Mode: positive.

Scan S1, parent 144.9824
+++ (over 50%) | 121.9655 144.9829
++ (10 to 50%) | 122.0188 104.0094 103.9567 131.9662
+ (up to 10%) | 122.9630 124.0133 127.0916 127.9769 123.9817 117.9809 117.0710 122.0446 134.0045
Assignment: Reads as iron adduct ion (FeC3H7NO2+). Retention 309 s.

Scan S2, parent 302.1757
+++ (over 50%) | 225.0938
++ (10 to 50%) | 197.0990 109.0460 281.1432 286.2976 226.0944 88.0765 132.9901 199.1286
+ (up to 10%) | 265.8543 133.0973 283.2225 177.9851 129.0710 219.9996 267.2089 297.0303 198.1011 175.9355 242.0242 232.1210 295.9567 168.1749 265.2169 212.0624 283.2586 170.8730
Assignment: Best ion formula, uncertain: C18H24NO3+. Some main peaks are unassigned, so the spectrum may be mixed. Retention 311 s.

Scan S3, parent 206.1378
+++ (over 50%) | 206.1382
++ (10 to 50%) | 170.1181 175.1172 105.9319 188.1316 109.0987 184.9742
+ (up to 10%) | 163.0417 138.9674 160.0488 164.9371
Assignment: Composition C9H20NO4+; not identified further. A better scan would help confirm this. Retention 306 s.

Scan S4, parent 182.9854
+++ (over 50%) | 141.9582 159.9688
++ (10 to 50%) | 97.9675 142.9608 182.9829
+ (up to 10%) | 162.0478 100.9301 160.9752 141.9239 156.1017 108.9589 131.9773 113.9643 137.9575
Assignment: Likely inorganic or metal-containing ion. Retention 313 s.

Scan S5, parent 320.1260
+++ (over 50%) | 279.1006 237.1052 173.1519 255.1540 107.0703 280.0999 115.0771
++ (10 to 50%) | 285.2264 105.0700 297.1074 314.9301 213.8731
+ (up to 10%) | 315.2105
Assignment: Fragments with one fitting formula: 107.0703 C4H11O3+, 105.0700 C8H9+. Retention 312 s.

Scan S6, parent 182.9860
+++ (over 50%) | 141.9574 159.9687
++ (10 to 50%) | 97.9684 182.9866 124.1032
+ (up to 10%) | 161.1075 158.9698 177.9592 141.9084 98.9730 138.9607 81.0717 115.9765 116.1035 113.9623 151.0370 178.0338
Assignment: Reads as iron adduct ion (FeC5H7N2O2+). Retention 313 s.

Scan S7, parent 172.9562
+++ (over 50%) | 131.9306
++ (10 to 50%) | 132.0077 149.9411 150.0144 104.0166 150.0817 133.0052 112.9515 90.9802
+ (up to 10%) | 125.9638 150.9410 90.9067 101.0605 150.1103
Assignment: Likely inorganic or metal-containing ion. Retention 313 s.

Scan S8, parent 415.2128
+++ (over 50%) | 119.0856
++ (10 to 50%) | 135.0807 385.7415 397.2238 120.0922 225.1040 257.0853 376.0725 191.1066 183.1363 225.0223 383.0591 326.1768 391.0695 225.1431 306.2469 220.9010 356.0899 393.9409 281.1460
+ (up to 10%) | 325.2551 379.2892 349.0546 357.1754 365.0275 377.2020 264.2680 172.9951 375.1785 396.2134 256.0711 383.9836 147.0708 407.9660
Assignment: Best ion formula, uncertain: C24H31O6+. Retention 311 s.

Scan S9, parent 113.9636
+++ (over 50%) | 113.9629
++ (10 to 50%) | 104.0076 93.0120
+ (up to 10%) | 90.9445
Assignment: Likely inorganic or metal-containing ion. A better scan would help confirm this. Retention 308 s.

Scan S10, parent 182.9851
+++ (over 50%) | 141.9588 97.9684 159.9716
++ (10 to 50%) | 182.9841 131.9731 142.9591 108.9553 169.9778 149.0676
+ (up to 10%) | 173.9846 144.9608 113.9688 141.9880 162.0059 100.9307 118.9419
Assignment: Likely inorganic or metal-containing ion. Retention 306 s.

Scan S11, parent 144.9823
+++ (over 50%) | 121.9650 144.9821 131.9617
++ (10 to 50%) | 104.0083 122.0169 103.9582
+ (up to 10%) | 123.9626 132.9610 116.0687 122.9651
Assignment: Reads as iron adduct ion (FeC3H7NO2+). A better scan would help confirm this. Retention 305 s.

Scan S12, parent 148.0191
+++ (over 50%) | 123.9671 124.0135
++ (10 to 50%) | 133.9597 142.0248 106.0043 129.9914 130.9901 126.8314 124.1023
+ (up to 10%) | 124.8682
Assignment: Likely inorganic or metal-containing ion. A better scan would help confirm this. Retention 308 s.

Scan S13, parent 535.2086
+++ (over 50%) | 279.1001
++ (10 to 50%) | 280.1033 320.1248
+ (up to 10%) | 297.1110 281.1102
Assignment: Composition C32H32NaO6+; not identified further. A better scan would help confirm this. Retention 311 s.

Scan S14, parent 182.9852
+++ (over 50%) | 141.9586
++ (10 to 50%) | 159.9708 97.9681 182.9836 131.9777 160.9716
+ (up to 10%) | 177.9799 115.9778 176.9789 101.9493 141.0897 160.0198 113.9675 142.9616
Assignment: Likely inorganic or metal-containing ion. Retention 308 s.

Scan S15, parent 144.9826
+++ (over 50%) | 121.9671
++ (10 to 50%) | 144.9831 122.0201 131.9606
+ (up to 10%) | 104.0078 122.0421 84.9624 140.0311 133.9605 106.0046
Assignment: Reads as iron adduct ion (FeC3H7NO2+). A better scan would help confirm this. Retention 306 s.

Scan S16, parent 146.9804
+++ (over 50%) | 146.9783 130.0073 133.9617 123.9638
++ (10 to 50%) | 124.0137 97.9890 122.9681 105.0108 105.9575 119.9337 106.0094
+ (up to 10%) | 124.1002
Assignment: Likely inorganic or metal-containing ion. A better scan would help confirm this. Retention 314 s.

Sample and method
Organism or sample type: Homo sapiens
Instrument: maXis
Preparation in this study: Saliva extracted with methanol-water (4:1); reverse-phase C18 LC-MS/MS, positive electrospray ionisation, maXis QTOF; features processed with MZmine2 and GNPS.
Extract: methanol-water (4:1)
Method: C18 reverse phase, ESI positive, maXis
Material: saliva
Dataset: Children Saliva
Tags: Saliva Childhood Caries Health
